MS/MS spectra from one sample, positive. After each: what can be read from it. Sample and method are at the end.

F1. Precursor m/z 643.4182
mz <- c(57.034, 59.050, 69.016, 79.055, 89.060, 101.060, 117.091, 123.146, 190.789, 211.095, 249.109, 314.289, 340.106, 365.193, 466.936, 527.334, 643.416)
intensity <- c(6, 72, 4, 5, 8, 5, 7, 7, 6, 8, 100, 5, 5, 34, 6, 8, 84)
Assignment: Fragments with one fitting formula: 117.091 C6H13O2+, 101.060 C5H9O2+, 89.060 C4H9O2+, 59.050 C3H7O+, 57.034 C3H5O+. It comes off at 517 s.

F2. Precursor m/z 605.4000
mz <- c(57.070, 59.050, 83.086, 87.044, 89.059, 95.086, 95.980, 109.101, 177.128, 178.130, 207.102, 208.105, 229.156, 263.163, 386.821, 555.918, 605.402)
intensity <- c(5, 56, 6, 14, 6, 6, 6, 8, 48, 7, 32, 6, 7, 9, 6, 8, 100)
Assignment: Fragments with one fitting formula: 109.101 C8H13+, 95.086 C7H11+, 89.059 C4H9O2+, 87.044 C4H7O2+, 59.050 C3H7O+, 57.070 C4H9+. It comes off at 518 s.

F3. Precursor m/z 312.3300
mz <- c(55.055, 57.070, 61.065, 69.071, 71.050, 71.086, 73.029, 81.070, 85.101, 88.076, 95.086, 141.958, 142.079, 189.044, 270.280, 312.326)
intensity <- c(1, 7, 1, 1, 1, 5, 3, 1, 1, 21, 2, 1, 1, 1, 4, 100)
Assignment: Fragments with one fitting formula: 95.086 C7H11+, 88.076 C4H10NO+, 85.101 C6H13+, 81.070 C6H9+, 73.029 C3H5O2+, 71.086 C5H11+, 71.050 C4H7O+, 57.070 C4H9+. It comes off at 522 s.

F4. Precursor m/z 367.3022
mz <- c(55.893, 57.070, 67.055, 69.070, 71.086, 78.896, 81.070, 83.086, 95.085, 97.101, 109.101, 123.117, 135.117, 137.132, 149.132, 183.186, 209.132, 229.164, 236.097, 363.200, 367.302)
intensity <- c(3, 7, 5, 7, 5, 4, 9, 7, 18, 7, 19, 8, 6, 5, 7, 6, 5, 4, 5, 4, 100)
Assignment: Fragments with one fitting formula: 149.132 C11H17+, 137.132 C10H17+, 135.117 C10H15+, 123.117 C9H15+, 109.101 C8H13+, 97.101 C7H13+, 95.085 C7H11+, 83.086 C6H11+, 81.070 C6H9+, 71.086 C5H11+, 69.070 C5H9+, 57.070 C4H9+. It comes off at 523 s.

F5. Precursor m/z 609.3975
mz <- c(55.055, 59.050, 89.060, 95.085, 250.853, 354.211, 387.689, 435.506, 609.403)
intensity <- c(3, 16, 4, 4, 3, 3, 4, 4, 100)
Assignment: Fragments with one fitting formula: 95.085 C7H11+, 89.060 C4H9O2+, 59.050 C3H7O+, 55.055 C4H7+. Often a marker: 89.060 (polyethylene glycol unit); isomers are possible. It comes off at 525 s.

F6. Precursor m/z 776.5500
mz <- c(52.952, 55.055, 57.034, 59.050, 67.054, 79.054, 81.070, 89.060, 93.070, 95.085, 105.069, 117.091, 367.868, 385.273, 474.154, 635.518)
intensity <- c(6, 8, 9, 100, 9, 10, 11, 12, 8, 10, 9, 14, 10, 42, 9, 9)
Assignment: Fragments with one fitting formula: 117.091 C6H13O2+, 95.085 C7H11+, 93.070 C7H9+, 89.060 C4H9O2+, 81.070 C6H9+, 79.054 C6H7+, 67.054 C5H7+, 59.050 C3H7O+, 57.034 C3H5O+, 55.055 C4H7+. It comes off at 526 s.

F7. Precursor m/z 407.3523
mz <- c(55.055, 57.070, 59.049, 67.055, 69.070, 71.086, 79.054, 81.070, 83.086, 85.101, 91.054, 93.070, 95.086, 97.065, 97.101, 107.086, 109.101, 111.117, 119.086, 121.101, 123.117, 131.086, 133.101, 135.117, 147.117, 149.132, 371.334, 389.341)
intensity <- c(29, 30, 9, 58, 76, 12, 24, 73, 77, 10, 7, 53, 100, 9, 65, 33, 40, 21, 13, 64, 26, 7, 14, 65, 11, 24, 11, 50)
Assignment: Ion formula C26H47O3+; adduct and structure open. Confidence 0.99. It comes off at 526 s.
Assigned peaks: 55.055: C4H7+; 57.070: C4H9+; 59.049: C3H7O+; 67.055: C5H7+; 69.070: C5H9+; 71.086: C5H11+; 79.054: C6H7+; 81.070: C6H9+; 83.086: C6H11+; 85.101: C6H13+; 91.054: C7H7+; 93.070: C7H9+; 95.086: C7H11+; 97.065: C6H9O+; 97.101: C7H13+; 107.086: C8H11+; 109.101: C8H13+; 111.117: C8H15+; 119.086: C9H11+; 121.101: C9H13+; 123.117: C9H15+; 131.086: C10H11+; 133.101: C10H13+; 135.117: C10H15+; 147.117: C11H15+; 149.132: C11H17+; 389.341: C26H45O2+ (loss of H2O)

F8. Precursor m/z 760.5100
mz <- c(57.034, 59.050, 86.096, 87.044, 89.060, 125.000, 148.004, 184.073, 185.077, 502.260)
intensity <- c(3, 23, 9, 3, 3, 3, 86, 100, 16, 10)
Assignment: Fragments with one fitting formula: 86.096 C5H12N+, 59.050 C3H7O+. It comes off at 526 s.

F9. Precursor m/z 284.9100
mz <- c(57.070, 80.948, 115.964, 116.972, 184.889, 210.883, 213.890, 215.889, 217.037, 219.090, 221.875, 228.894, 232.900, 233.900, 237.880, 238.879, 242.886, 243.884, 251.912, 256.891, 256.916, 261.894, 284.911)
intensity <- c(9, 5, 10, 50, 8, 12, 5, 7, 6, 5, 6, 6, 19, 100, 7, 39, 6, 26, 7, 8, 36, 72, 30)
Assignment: Reads as inorganic or metal-containing ion. Confidence 0.80. It comes off at 527 s.

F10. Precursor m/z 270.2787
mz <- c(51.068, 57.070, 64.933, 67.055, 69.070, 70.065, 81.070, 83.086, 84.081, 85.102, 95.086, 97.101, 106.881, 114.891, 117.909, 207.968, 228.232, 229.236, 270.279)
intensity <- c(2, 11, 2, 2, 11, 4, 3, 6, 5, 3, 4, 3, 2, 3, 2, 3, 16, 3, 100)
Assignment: Ion C17H36NO+, likely [M+H]+ of C17H35NO; structure open. Confidence 0.81. It comes off at 529 s.
Assigned peaks: 57.070: C4H9+; 67.055: C5H7+; 69.070: C5H9+; 70.065: C4H8N+; 81.070: C6H9+ (loss of C11H27NO); 83.086: C6H11+ (loss of C11H25NO); 84.081: C5H10N+ (loss of C12H26O); 85.102: C6H13+ (loss of C11H23NO); 95.086: C7H11+ (loss of C10H25NO); 97.101: C7H13+ (loss of C10H23NO); 228.232: C14H30NO+ (loss of C3H6); 270.279: precursor

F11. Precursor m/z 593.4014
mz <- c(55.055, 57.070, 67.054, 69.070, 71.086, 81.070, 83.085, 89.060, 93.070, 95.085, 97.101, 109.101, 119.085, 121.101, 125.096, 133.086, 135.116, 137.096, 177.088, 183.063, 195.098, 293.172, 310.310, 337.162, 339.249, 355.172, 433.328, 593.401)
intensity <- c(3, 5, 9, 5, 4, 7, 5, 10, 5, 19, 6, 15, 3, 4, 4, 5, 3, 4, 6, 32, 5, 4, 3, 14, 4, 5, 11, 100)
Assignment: Ion C32H58NaO8+, likely [M+Na]+ of C32H58O8; structure open. Confidence 0.88. It comes off at 531 s.
Assigned peaks: 55.055: C4H7+; 57.070: C4H9+; 67.054: C5H7+; 69.070: C5H9+; 71.086: C5H11+; 81.070: C6H9+; 83.085: C6H11+; 93.070: C7H9+; 95.085: C7H11+; 97.101: C7H13+; 109.101: C8H13+; 119.085: C9H11+; 121.101: C9H13+; 125.096: C8H13O+; 135.116: C10H15+; 137.096: C9H13O+; 177.088: C9H14NaO2+; 183.063: C7H12NaO4+; 195.098: C9H16NaO3+; 293.172: C15H26NaO4+; 337.162: C16H26NaO6+; 339.249: C18H36NaO4+; 355.172: C16H28NaO7+; 433.328: C25H46NaO4+ (loss of C7H12O4); 593.401: precursor

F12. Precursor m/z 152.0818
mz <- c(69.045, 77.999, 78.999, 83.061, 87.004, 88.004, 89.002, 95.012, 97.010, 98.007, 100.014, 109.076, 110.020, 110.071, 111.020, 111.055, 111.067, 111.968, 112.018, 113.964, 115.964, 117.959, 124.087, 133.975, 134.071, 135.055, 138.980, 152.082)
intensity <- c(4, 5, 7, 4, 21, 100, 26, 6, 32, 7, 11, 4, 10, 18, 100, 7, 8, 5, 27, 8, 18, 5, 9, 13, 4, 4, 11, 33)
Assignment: Best ion formula, uncertain: C7H10N3O+. This spectrum alone may not be enough to confirm it. Some main peaks are unassigned, so the spectrum may be mixed. It comes off at 531 s.

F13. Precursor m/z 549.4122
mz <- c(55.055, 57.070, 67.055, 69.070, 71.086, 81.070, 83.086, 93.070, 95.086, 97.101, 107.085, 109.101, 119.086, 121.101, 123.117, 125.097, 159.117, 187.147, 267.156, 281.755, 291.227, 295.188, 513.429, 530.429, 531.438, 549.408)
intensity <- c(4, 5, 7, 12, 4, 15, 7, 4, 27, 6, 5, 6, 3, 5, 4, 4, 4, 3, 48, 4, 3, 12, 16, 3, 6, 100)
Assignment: Fragments with one fitting formula: 159.117 C12H15+, 125.097 C8H13O+, 123.117 C9H15+, 121.101 C9H13+, 109.101 C8H13+, 107.085 C8H11+, 97.101 C7H13+, 95.086 C7H11+, 93.070 C7H9+, 83.086 C6H11+, 81.070 C6H9+, 71.086 C5H11+, 69.070 C5H9+, 67.055 C5H7+, 57.070 C4H9+, 55.055 C4H7+. It comes off at 532 s.

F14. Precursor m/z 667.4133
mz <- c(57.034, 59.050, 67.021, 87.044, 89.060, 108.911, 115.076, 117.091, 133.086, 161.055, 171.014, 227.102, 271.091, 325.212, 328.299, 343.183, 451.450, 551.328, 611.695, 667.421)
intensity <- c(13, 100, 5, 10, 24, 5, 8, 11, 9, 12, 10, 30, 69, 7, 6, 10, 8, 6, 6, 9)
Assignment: Fragments with one fitting formula: 133.086 C6H13O3+, 117.091 C6H13O2+, 115.076 C6H11O2+, 89.060 C4H9O2+, 87.044 C4H7O2+, 59.050 C3H7O+, 57.034 C3H5O+. Often a marker: 89.060 (polyethylene glycol unit); isomers are possible. It comes off at 534 s.

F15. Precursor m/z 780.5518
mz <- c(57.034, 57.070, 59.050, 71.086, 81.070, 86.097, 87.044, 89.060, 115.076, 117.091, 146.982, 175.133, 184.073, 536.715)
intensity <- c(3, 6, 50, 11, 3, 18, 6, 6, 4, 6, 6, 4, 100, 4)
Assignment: Best ion formula, uncertain: C42H80NNaO8P+. This scan alone may not settle the call. Confidence 0.90. It comes off at 538 s.
Assigned peaks: 57.070: C4H9+; 59.050: C3H7O+; 71.086: C5H11+; 86.097: C5H12N+; 87.044: C4H7O2+; 115.076: C6H11O2+; 117.091: C6H13O2+; 146.982: C2H5NaO4P+; 175.133: C9H19O3+

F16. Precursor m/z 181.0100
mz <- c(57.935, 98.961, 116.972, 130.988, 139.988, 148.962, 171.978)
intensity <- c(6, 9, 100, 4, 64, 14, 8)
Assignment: Reads as inorganic or metal-containing ion. Confidence 0.80. It comes off at 541 s.

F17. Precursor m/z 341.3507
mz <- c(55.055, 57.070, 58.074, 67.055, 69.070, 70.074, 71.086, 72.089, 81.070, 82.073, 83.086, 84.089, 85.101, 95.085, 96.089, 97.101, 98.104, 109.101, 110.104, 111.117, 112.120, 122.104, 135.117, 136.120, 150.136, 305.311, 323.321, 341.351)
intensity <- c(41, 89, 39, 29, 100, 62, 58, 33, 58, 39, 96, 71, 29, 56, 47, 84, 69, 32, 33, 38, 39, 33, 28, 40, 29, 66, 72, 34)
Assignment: Fragments with one fitting formula: 135.117 C10H15+, 111.117 C8H15+, 109.101 C8H13+, 97.101 C7H13+, 95.085 C7H11+, 85.101 C6H13+, 83.086 C6H11+, 81.070 C6H9+, 71.086 C5H11+, 69.070 C5H9+, 67.055 C5H7+, 57.070 C4H9+, 55.055 C4H7+. It comes off at 543 s.

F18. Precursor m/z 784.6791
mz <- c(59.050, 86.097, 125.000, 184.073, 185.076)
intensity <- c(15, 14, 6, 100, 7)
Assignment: Fragments with one fitting formula: 86.097 C5H12N+, 59.050 C3H7O+. It comes off at 543 s.

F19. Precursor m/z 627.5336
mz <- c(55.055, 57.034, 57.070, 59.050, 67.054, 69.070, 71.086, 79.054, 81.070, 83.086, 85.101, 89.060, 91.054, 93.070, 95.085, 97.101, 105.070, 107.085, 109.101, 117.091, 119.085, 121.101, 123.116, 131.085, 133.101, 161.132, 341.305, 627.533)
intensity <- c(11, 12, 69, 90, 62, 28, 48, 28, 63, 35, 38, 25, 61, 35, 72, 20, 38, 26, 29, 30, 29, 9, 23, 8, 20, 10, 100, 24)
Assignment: Best ion formula, uncertain: C41H71O4+. Confidence 0.59. It comes off at 546 s.
Assigned peaks: 55.055: C4H7+; 57.034: C3H5O+; 57.070: C4H9+; 59.050: C3H7O+; 67.054: C5H7+; 69.070: C5H9+; 71.086: C5H11+; 79.054: C6H7+; 81.070: C6H9+; 83.086: C6H11+; 85.101: C6H13+; 91.054: C7H7+; 93.070: C7H9+; 95.085: C7H11+; 97.101: C7H13+; 105.070: C8H9+; 107.085: C8H11+; 109.101: C8H13+; 117.091: C6H13O2+; 119.085: C9H11+; 121.101: C9H13+; 123.116: C9H15+; 131.085: C10H11+; 133.101: C10H13+; 161.132: C12H17+; 341.305: C21H41O3+; 627.533: precursor

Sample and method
Sample origin: Mus musculus
Instrument: Q Exactive
Preparation in this study: Serum extracted with methanol-water (4:1), with sulfonamide internal standards; reverse-phase C18 LC, Q Exactive, positive electrospray.
Method: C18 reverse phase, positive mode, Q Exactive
Strain: C57BL/6N
Extract: methanol-water (4:1)
Material: serum
Treatment: sleep deprivation
Data set: ONR Primary - plasma
Keywords: sleep, GNPS, plasma, metabolomics
Repository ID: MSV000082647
